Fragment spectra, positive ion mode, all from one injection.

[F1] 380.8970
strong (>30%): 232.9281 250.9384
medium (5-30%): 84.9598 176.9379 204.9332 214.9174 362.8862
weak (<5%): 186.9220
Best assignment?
Reads as inorganic or metal-containing ion. It comes off at 15 s.

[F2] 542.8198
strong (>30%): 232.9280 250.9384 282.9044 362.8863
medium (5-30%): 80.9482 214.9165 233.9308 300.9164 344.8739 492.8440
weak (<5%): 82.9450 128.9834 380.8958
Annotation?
Reads as inorganic or metal-containing ion. It comes off at 16 s.

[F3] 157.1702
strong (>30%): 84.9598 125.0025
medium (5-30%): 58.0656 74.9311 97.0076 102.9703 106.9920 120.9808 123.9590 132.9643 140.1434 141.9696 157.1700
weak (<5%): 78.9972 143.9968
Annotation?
Composition C9H21N2+; not identified further. Some main peaks are unassigned, so the spectrum may be mixed. It comes off at 18 s.

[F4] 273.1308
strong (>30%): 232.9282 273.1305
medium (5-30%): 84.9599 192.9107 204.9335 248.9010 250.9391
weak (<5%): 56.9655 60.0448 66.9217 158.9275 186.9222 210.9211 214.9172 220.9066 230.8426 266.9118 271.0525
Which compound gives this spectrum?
Reads as inorganic or metal-containing ion. It comes off at 131 s.

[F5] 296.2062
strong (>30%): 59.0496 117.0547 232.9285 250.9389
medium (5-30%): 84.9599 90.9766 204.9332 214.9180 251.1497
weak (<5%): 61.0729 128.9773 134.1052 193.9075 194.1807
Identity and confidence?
Tentative composition C13H30NO6+. The call may need more than this one scan. Some main peaks are unassigned, so the spectrum may be mixed. It comes off at 132 s.

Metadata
Source: Mus musculus
MS platform: Q Exactive
Study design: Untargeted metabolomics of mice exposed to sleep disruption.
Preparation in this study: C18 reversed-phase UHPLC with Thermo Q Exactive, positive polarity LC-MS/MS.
Sample metadata: strain: C57BL/6N; method: C18 reversed-phase UHPLC, positive mode, Q Exactive; treatment: sleep disruption (group not specified)
Title: ONR MouseStudy
MassIVE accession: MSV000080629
